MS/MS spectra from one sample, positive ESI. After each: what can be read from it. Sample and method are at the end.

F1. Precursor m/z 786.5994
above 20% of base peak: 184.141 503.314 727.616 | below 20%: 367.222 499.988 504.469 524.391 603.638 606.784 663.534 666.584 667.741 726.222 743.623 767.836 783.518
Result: Ion formula probably C44H85NO8P+. Some main peaks are unassigned, so the spectrum may be mixed. Retention time: 54.2 min.

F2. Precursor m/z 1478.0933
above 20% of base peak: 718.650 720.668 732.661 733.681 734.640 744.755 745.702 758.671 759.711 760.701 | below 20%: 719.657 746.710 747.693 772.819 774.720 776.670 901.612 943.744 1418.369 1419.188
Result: Ion formula probably C82H156N2NaO14P2+. Another ion of the same compound would help confirm this. Some main peaks are unassigned, so the spectrum may be mixed. Retention time: 56.4 min.

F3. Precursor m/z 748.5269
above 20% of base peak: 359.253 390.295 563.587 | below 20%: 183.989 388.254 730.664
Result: Ion formula probably C43H75NO7P+. A better scan would help confirm this. Retention time: 51.7 min.

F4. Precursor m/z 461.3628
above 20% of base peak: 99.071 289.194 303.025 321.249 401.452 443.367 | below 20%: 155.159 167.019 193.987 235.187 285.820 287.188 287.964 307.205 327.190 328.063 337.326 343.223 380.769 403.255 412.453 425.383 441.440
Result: Ion formula probably C29H49O4+. A better scan would help confirm this. Retention time: 52.6 min.

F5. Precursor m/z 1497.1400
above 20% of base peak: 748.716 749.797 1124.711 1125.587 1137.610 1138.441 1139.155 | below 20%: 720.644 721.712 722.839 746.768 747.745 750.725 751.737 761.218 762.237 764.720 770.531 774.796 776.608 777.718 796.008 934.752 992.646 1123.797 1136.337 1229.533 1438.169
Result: Ion formula probably C84H160N3O14P2+. Another ion of the same compound would help confirm this. Some main peaks are unassigned, so the spectrum may be mixed. Retention time: 56.7 min.

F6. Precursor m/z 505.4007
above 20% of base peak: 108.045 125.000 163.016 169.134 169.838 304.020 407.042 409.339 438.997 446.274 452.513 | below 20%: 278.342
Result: Fragments with one fitting formula: 169.134 C9H17N2O+, 108.045 C6H6NO+. No formula scored well. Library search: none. Retention time: 55.5 min.

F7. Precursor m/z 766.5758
above 20% of base peak: 586.670 668.599 [C44H78NO3+ loss of H3PO4] 707.575 [C43H80O5P+ loss of CHNO2] | below 20%: 184.124 264.264 346.314 410.393 482.488 500.310 501.278 511.367 562.174 583.577 604.799 669.754 749.231
Result: Ion formula probably C44H81NO7P+. Likely class: Glycerophospholipids. Retention time: 57.6 min.

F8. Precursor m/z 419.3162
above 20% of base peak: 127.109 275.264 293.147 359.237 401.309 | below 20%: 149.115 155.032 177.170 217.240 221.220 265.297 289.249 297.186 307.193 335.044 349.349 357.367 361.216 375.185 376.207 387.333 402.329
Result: Ion formula probably C26H43O4+. Retention time: 49.7 min.

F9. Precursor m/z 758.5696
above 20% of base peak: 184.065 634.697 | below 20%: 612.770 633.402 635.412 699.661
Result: Ion formula probably C42H81NO8P+. Some main peaks are unassigned, so the spectrum may be mixed. Retention time: 54.0 min.

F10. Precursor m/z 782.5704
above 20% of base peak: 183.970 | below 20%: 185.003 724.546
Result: Ion formula probably C44H81NO8P+. Some main peaks are unassigned, so the spectrum may be mixed. Retention time: 49.6 min.

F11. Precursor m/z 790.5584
above 20% of base peak: 184.073 [C5H15NO4P+] | below 20%: 185.077 186.078 605.552 [C39H73O4+] 649.520
Result: C42H81NO10P+; most likely C42H80NO10P as [M+H]+. No structure assigned. A better scan would help confirm this. Retention time: 56.4 min.

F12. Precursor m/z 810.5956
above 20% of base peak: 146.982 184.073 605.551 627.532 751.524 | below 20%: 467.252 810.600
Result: Losses from the precursor: C3H9N to 751.524. No formula scored well. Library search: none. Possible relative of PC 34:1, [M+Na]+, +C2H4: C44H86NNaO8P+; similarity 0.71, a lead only. Retention time: 58.9 min.

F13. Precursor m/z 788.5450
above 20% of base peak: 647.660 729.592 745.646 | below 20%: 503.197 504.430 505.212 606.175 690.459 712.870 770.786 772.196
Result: Ion formula probably C42H79NO10P+. Some main peaks are unassigned, so the spectrum may be mixed. Retention time: 51.9 min.

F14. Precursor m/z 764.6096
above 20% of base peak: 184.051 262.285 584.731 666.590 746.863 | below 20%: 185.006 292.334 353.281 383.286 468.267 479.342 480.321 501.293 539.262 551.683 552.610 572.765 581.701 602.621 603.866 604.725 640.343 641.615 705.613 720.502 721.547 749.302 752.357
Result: Ion formula probably C42H85NO8P+. What was isolated is the M+2 isotope of that ion. Retention time: 57.8 min.

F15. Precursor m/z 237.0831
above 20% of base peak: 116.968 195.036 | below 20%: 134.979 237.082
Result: Likely calcium adduct ion: CaC8H21O3S+. Retention time: 51.8 min.

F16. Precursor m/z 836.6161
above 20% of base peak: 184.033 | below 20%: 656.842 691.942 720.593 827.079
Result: Ion formula probably C48H87NO8P+. Retention time: 55.3 min.

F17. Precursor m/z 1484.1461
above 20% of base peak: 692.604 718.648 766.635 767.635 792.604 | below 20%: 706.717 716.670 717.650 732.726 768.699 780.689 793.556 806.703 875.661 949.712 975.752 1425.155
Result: Ion formula probably C84H161N2O14P2+. Another ion of the same compound would help confirm this. Some main peaks are unassigned, so the spectrum may be mixed. Retention time: 53.4 min.

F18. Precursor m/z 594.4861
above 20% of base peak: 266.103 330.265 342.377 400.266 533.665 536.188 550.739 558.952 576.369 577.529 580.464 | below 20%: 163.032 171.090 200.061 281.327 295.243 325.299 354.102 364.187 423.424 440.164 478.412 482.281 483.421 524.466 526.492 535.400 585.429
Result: Composition C32H69NO6P+; not identified further. A better scan would help confirm this. Retention time: 49.5 min.

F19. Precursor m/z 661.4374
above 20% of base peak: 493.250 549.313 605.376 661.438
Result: Losses from the precursor: C4H8 to 605.376. Formula candidates: C31H65O14+, score 0.50; C42H62O4P+, score 0.18. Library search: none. Retention time: 54.6 min.

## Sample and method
Organism: Homo sapiens
MS platform: LTQ Orbitrap Velos
Treatment: mock infection
Material: cultured lung cells, lipid extract
Method: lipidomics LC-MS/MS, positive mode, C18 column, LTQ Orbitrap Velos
Strain: Calu-3
Time: 0 h
Extract: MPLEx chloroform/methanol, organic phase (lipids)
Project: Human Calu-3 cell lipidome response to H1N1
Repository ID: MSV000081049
